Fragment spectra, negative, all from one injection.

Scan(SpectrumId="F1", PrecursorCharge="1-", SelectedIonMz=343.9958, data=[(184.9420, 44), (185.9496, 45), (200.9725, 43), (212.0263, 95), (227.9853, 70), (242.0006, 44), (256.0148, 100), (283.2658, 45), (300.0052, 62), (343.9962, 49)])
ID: Losses from the precursor: CO2 to 300.0052. Ranked ion formulas (unconfirmed): C8H12NO10P2- (87% of fragment height). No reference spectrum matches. It comes off at 17.0 min.

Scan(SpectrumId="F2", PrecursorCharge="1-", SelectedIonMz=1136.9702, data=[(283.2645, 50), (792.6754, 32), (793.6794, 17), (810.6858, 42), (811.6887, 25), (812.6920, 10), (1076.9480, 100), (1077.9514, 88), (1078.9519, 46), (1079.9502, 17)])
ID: Losses from the precursor: C2H4O2 to 1076.9480. Tentative composition C68H130NO11-. This ion alone may not settle the call. (p = 0.68). It comes off at 15.5 min.

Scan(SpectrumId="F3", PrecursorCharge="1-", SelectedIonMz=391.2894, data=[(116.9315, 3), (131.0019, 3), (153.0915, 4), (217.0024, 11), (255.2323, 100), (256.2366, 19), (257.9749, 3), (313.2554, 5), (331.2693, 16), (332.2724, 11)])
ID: Ranked ion formulas (unconfirmed): C21H43O4S- (46% of fragment height). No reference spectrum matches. It comes off at 16.7 min.

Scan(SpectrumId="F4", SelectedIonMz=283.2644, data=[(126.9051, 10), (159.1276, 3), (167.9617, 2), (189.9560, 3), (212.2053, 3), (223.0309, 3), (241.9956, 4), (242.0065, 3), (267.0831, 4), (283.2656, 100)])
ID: Tentative composition C18H35O2-. May be an in-source fragment. It comes off at 16.6 min.

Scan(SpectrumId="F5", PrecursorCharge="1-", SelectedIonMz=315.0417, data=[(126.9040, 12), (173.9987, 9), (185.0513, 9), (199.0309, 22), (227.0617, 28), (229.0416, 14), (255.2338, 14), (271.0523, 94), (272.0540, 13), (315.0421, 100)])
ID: Losses from the precursor: CO2 to 271.0523, C3H2O3 to 229.0416. Ranked ion formulas (unconfirmed): C10H11N4O6S- (74% of fragment height). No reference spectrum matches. It comes off at 16.1 min.

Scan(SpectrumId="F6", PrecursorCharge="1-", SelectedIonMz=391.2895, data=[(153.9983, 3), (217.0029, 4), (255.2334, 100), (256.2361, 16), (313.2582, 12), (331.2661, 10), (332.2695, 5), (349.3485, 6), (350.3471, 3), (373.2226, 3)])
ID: Tentative composition C24H39O4-. (p = 0.52). It comes off at 16.0 min.
Structure candidates for C24H40O4 [M-H]-, most likely first: 2-(3,4-dihydroxyphenyl)ethyl hexadecanoate, CCCCCCCCCCCCCCCC(=O)OCCc1ccc(O)c(O)c1 23%; something else 77%

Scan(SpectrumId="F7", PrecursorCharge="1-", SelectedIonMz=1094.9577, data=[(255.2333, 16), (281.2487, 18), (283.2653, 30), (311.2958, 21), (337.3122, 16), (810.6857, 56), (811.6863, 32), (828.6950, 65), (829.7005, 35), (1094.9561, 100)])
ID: Tentative composition C66H128NO10-. This ion alone may not settle the call. (p = 0.66). It comes off at 15.5 min.

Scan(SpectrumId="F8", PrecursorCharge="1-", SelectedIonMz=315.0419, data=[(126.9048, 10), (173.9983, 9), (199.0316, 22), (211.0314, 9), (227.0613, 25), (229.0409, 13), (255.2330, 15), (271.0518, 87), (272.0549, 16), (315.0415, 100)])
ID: Losses from the precursor: CO2 to 271.0518, C3H2O3 to 229.0409. Ranked ion formulas (unconfirmed): C10H11N4O6S- (67% of fragment height). The first would be C10H12N4O6S as [M-H]-. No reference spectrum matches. It comes off at 16.7 min.

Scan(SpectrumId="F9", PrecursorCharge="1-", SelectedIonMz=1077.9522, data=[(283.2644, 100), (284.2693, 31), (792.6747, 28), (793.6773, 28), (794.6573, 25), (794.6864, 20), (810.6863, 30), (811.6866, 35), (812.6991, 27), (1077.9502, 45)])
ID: Tentative composition C66H126NO9-. What was isolated is the M+1 isotope of that ion. (p = 0.70). It comes off at 15.7 min.

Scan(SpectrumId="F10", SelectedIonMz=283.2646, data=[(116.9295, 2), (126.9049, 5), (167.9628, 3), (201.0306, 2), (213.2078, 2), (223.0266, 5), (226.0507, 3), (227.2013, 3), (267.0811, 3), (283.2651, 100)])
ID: Losses from the precursor: C4H8 to 227.2013. Tentative composition C18H35O2-. May be an in-source fragment. It comes off at 16.0 min.

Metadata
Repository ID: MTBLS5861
